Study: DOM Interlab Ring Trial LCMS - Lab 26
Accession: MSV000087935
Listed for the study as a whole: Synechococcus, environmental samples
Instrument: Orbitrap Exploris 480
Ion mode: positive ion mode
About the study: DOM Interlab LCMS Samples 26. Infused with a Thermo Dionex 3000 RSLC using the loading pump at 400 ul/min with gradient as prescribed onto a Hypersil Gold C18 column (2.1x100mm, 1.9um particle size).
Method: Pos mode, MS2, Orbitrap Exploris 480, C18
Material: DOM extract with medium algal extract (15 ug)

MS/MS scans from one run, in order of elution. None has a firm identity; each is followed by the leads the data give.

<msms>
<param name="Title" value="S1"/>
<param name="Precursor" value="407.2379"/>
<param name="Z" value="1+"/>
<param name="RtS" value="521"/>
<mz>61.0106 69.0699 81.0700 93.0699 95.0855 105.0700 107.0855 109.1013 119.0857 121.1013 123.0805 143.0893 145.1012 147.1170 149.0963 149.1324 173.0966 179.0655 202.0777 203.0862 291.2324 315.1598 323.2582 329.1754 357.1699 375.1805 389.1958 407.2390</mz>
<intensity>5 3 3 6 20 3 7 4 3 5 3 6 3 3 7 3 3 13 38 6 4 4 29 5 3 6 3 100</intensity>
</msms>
Fragments with one fitting formula: 149.1324 C11H17+, 149.0963 C10H13O+, 147.1170 C11H15+, 145.1012 C11H13+, 123.0805 C8H11O+, 121.1013 C9H13+, 119.0857 C9H11+, 109.1013 C8H13+, 107.0855 C8H11+, 105.0700 C8H9+, 95.0855 C7H11+, 93.0699 C7H9+, 81.0700 C6H9+, 69.0699 C5H9+.

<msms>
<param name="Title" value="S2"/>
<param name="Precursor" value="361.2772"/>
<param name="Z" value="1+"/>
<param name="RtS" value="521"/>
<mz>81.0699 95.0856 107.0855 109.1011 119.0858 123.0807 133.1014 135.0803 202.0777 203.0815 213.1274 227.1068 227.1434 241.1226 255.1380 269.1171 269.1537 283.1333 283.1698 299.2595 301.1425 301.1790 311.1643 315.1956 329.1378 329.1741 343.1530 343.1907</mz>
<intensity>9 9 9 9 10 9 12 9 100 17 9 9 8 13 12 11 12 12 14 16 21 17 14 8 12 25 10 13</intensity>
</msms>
Fragments with one fitting formula: 135.0803 C9H11O+, 133.1014 C10H13+, 123.0807 C8H11O+, 119.0858 C9H11+, 109.1011 C8H13+, 107.0855 C8H11+, 95.0856 C7H11+, 81.0699 C6H9+.

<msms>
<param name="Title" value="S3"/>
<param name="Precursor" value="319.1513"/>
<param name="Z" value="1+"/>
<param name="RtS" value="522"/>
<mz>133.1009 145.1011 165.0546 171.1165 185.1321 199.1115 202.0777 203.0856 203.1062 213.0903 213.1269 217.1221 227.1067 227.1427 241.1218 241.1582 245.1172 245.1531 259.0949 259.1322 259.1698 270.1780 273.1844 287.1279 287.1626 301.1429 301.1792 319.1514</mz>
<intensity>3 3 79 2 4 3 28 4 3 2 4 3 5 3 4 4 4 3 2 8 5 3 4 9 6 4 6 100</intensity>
<ann>"" "" "C9H9O3+" "" "C14H17+" "" "" "" "" "" "C15H17O+" "" "C15H15O2+ (CH9NaO3 lost)" "" "C16H17O2+ (H7NaO3 lost)" "" "C15H17O3+ (CH7NaO2 lost)" "C16H21O2+ (H3NaO3 lost)" "" "C16H19O3+ (H5NaO2 lost)" "" "" "" "" "" "" "" "C16H24NaO5+ precursor"</ann>
</msms>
Tentative composition C16H24NaO5+. This ion alone may not settle the call. (p = 0.50)

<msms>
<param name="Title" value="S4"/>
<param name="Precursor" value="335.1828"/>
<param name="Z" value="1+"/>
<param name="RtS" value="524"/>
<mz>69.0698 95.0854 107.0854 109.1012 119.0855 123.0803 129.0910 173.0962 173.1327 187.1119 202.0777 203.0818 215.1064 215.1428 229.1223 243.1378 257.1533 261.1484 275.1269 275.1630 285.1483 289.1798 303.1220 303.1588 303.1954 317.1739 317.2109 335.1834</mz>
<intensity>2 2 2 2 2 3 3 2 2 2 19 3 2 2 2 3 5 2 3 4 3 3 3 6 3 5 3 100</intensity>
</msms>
Tentative composition C17H28NaO5+. This ion alone may not settle the call.

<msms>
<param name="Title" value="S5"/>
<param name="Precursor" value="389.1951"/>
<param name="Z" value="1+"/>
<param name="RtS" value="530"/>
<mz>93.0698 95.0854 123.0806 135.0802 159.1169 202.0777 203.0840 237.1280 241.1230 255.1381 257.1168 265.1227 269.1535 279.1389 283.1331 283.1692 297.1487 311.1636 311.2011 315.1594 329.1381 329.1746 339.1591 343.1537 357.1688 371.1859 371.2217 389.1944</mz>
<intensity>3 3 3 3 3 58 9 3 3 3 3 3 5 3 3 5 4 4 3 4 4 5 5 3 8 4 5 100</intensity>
<ann>"C7H9+" "C7H11+" "C8H11O+" "C9H11O+" "C12H15+" "" "" "C17H17O+" "C16H17O2+" "C17H19O2+" "C16H17O3+" "" "C18H21O2+" "" "C18H19O3+" "C19H23O2+" "C19H21O3+ (C3H8O3 lost)" "C20H23O3+ (C2H6O3 lost)" "C21H27O2+ (CH2O4 lost)" "C19H23O4+ (C3H6O2 lost)" "C19H21O5+ (C3H8O lost)" "C20H25O4+ (C2H4O2 lost)" "C21H23O4+ (CH6O2 lost)" "C20H23O5+ (C2H6O lost)" "C21H25O5+ (CH4O lost)" "C22H27O5+ (H2O lost)" "" "C22H29O6+ precursor"</ann>
</msms>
C22H29O6+; most likely C22H28O6 as [M+H]+. No structure assigned. (p = 0.76).
Candidates for C22H28O6 [M+H]+, with the chance of each: Quassin, COC1=CC(C)C2CC3OC(=O)CC4C(C)=C(OC)C(=O)C(C2(C)C1=O)C34C: 0.12 | something else: 0.88

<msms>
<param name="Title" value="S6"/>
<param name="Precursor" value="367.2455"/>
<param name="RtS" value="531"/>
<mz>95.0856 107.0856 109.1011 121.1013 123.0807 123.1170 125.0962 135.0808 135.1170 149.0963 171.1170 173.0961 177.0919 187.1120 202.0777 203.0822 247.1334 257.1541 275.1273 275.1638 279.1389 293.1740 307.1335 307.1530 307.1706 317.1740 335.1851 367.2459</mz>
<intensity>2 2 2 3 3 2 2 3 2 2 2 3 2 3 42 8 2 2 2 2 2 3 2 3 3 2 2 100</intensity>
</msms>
Fragments with one fitting formula: 149.0963 C10H13O+, 135.0808 C9H11O+, 123.0807 C8H11O+, 121.1013 C9H13+, 109.1011 C8H13+, 107.0856 C8H11+.

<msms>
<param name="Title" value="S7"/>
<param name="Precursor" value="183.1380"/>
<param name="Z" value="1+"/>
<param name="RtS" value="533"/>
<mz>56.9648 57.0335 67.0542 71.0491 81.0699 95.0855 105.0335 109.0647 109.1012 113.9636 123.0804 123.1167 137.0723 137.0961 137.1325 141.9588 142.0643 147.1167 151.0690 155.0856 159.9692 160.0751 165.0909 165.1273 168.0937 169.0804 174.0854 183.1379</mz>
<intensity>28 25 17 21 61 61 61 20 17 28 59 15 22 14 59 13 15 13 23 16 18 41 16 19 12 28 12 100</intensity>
<ann>"" "C3H5O+" "C5H7+" "C4H7O+" "C6H9+" "C7H11+ (C4H8O2 lost)" "" "C7H9O+ (C4H10O lost)" "C8H13+ (C3H6O2 lost)" "" "C8H11O+ (C3H8O lost)" "C9H15+ (C2H4O2 lost)" "" "C9H13O+ (C2H6O lost)" "C10H17+ (CH2O2 lost)" "" "" "C11H15+ (2 H2O lost)" "" "" "" "" "" "C11H17O+ (H2O lost)" "" "" "" "C11H19O2+ precursor"</ann>
</msms>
C11H19O2+; most likely C11H18O2 as [M+H]+. No structure assigned. (p = 0.84)

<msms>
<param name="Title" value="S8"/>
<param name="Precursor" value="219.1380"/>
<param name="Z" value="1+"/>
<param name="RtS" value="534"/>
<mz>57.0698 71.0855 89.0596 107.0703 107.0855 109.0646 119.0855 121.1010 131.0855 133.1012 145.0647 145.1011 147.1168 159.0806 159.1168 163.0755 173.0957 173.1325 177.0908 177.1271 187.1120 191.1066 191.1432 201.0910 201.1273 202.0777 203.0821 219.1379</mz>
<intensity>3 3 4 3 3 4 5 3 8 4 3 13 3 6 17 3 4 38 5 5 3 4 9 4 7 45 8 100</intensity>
<ann>"C4H9+" "C5H11+" "" "" "C8H11+" "C7H9O+" "C9H11+" "C9H13+ (C5H6O2 lost)" "C10H11+ (C4H8O2 lost)" "C10H13+ (C4H6O2 lost)" "C10H9O+ (C4H10O lost)" "C11H13+ (C3H6O2 lost)" "C11H15+ (C3H4O2 lost)" "C11H11O+ (C3H8O lost)" "C12H15+ (C2H4O2 lost)" "C10H11O2+ (C4H8 lost)" "C12H13O+ (C2H6O lost)" "C13H17+ (CH2O2 lost)" "C11H13O2+ (C3H6 lost)" "C12H17O+ (C2H2O lost)" "C13H15O+ (CH4O lost)" "C12H15O2+ (C2H4 lost)" "C13H19O+ (CO lost)" "" "C14H17O+ (H2O lost)" "" "" "C14H19O2+ precursor"</ann>
</msms>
The ion is C14H19O2+. (p = 1.00)

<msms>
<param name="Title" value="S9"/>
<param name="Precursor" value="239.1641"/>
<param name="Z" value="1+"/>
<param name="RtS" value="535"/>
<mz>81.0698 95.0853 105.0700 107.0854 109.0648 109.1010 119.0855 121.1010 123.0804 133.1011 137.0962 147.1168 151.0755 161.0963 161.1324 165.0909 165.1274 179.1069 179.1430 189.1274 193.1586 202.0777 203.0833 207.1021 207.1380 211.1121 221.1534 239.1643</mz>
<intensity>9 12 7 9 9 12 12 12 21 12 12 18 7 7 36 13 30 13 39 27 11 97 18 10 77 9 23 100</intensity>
<ann>"C6H9+" "C7H11+" "C8H9+" "C8H11+" "C7H9O+" "C8H13+" "C9H11+" "C9H13+" "C8H11O+" "C10H13+" "C9H13O+" "C11H15+ (C3H8O3 lost)" "C9H11O2+ (C5H12O lost)" "C11H13O+ (C3H10O2 lost)" "C12H17+ (C2H6O3 lost)" "C10H13O2+ (C4H10O lost)" "C11H17O+ (C3H6O2 lost)" "C11H15O2+ (C3H8O lost)" "C12H19O+ (C2H4O2 lost)" "C13H17O+ (CH6O2 lost)" "C13H21O+ (CH2O2 lost)" "" "" "" "C13H19O2+ (CH4O lost)" "" "C14H21O2+ (H2O lost)" "C14H23O3+ precursor"</ann>
</msms>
The ion is C14H23O3+. (p = 1.00)

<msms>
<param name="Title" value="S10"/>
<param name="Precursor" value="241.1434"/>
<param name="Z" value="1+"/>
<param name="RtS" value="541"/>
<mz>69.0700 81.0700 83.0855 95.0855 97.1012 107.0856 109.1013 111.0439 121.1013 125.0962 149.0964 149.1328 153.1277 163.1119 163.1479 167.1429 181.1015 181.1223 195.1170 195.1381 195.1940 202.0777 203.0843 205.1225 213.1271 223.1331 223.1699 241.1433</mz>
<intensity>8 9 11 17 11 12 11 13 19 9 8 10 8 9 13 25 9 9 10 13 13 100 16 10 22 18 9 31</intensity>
<ann>"C5H9+" "C6H9+" "C6H11+" "C7H11+" "C7H13+" "C8H11+" "C8H13+" "C6H7O2+" "C9H13+" "C8H13O+" "C10H13O+ (C3H8O3 lost)" "C11H17+ (C2H4O4 lost)" "C10H17O+ (C3H4O3 lost)" "C11H15O+ (C2H6O3 lost)" "C12H19+ (CH2O4 lost)" "C11H19O+ (C2H2O3 lost)" "" "C11H17O2+ (C2H4O2 lost)" "" "C12H19O2+ (CH2O2 lost)" "" "" "" "C13H17O2+ (2 H2O lost)" "" "C13H19O3+ (H2O lost)" "" "C13H21O4+ precursor"</ann>
</msms>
The ion is C13H21O4+. May be an in-source fragment. (p = 0.97)

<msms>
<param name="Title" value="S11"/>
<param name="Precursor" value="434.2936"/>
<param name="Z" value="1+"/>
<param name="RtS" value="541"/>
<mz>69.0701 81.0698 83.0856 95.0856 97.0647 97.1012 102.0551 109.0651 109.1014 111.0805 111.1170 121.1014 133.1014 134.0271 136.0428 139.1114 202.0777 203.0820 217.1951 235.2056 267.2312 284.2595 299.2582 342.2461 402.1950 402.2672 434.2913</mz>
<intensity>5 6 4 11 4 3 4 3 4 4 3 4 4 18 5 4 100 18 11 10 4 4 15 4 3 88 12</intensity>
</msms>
Precursor loses CH4O to 402.2672. Ranked ion formulas (unconfirmed): C22H44NO5S+ (91% of fragment height). Under C22H44NO5S+: assigned ions: 402.2672 C21H40NO4S+, 299.2582 C18H35O3+, 235.2056 C16H27O+, 217.1951 C16H25+, 136.0428 C4H10NO2S+, 134.0271 C4H8NO2S+, 121.1014 C9H13+, 109.1014 C8H13+, 102.0551 C4H8NO2+, 95.0856 C7H11+, 81.0698 C6H9+, 69.0701 C5H9+.

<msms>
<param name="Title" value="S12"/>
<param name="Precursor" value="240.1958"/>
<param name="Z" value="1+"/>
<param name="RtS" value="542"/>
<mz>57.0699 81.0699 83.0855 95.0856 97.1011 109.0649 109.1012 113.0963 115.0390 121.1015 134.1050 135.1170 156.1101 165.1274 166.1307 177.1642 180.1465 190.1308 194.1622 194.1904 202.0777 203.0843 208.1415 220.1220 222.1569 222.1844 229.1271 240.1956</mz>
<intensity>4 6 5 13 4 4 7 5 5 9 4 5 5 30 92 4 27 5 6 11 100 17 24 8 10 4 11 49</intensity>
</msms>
Tentative composition C14H26NO2+. Much of the strong signal is not assigned to this ion.

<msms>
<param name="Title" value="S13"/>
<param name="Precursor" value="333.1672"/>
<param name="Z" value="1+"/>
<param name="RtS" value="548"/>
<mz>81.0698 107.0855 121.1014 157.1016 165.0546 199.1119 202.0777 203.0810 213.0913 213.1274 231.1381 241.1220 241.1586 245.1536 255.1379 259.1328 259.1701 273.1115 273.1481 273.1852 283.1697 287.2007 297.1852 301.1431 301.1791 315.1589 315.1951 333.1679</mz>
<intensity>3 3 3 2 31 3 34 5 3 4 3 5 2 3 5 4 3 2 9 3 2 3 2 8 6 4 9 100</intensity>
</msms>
Tentative composition C17H26NaO5+. This ion alone may not settle the call.

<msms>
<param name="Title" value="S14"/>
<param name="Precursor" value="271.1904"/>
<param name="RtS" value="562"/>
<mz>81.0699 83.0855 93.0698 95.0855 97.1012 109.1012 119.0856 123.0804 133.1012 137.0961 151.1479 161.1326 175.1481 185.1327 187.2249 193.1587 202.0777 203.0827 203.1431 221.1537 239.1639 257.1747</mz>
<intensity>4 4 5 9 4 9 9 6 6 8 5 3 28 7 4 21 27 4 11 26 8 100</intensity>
<ann>"" "C6H11+" "C7H9+" "C7H11+" "C7H13+" "C8H13+" "C9H11+" "C8H11O+" "C10H13+" "C9H13O+" "C11H19+" "" "C13H19+ (C2H8O4 lost)" "C14H17+ (CH10O4 lost)" "" "C13H21O+ (C2H6O3 lost)" "" "" "C14H19O+ (CH8O3 lost)" "C14H21O2+ (CH6O2 lost)" "C14H23O3+ (CH4O lost)" "C14H25O4+ (CH2 lost)"</ann>
</msms>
Tentatively the lipid FA 14:2;O2 methyl ester (C15H26O4, [M+H]+). (p = 0.54)

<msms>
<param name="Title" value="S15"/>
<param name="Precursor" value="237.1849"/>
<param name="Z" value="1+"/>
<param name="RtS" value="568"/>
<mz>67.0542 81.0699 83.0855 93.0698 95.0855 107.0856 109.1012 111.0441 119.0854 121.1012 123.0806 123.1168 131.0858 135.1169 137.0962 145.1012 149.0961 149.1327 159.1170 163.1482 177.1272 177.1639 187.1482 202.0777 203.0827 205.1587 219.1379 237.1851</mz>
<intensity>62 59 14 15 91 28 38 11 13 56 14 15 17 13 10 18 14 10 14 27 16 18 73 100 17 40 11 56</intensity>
<ann>"C5H7+" "C6H9+" "C6H11+" "C7H9+" "C7H11+" "C8H11+" "C8H13+" "C6H7O2+" "C9H11+" "C9H13+" "C8H11O+" "C9H15+" "" "C10H15+" "C9H13O+" "" "C10H13O+ (C5H12O lost)" "C11H17+ (C4H8O2 lost)" "C12H15+ (C3H10O2 lost)" "C12H19+ (C3H6O2 lost)" "C12H17O+ (C3H8O lost)" "C13H21+ (C2H4O2 lost)" "C14H19+ (CH6O2 lost)" "" "" "C14H21O+ (CH4O lost)" "" "C15H25O2+ precursor"</ann>
</msms>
The ion is C15H25O2+. (p = 1.00)

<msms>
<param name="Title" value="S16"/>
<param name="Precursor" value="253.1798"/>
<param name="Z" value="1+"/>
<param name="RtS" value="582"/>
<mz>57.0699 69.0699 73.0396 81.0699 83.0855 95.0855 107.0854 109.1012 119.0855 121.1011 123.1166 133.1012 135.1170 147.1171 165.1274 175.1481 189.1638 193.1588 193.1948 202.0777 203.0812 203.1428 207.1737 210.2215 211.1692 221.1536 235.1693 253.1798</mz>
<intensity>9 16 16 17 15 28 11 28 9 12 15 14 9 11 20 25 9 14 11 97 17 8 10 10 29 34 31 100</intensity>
<ann>"C4H9+" "C5H9+" "" "C6H9+" "C6H11+" "C7H11+" "C8H11+" "C8H13+" "C9H11+" "C9H13+" "C9H15+" "C10H13+" "C10H15+" "C11H15+" "C11H17O+ (C4H8O2 lost)" "C13H19+ (C2H6O3 lost)" "C14H21+ (CH2O2 + H2O lost)" "C13H21O+ (C2H4O2 lost)" "" "" "" "C14H19O+ (CH6O2 lost)" "C14H23O+ (CH2O2 lost)" "" "C13H23O2+ (C2H2O lost)" "C14H21O2+ (CH4O lost)" "C15H23O2+ (H2O lost)" "C15H25O3+ precursor"</ann>
</msms>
C15H25O3+; most likely C15H24O3 as [M+H]+. No structure assigned. (p = 0.84)

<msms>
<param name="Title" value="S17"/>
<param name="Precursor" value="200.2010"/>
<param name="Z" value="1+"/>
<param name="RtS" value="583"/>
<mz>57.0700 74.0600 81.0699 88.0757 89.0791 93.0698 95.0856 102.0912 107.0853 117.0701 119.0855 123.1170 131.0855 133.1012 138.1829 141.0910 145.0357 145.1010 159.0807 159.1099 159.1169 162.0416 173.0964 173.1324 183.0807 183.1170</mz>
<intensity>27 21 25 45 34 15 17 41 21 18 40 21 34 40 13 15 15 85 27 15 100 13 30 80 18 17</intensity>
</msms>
C12H26NO+; most likely C12H25NO as [M+H]+. No structure assigned. Much of the strong signal is not assigned to this ion.

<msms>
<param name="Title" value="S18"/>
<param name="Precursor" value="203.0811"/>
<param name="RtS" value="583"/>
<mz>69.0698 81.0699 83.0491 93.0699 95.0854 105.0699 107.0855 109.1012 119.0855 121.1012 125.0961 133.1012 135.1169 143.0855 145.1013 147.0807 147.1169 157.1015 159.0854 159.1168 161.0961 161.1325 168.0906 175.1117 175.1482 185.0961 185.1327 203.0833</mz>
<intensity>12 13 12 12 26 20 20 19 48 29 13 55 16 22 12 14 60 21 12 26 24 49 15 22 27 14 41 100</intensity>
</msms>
Fragments with one fitting formula: 125.0961 C8H13O+, 119.0855 C9H11+, 107.0855 C8H11+, 105.0699 C8H9+, 95.0854 C7H11+, 93.0699 C7H9+, 83.0491 C5H7O+, 81.0699 C6H9+, 69.0698 C5H9+.

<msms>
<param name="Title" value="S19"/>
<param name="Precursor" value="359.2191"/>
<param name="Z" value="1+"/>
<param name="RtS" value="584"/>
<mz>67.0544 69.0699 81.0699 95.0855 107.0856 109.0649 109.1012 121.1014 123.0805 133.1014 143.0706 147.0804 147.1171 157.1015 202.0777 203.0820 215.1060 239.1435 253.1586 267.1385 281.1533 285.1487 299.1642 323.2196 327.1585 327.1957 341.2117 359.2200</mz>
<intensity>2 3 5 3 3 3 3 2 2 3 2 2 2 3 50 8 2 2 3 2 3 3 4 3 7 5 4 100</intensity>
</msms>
The ion is C20H32NaO4+. This ion alone may not settle the call.
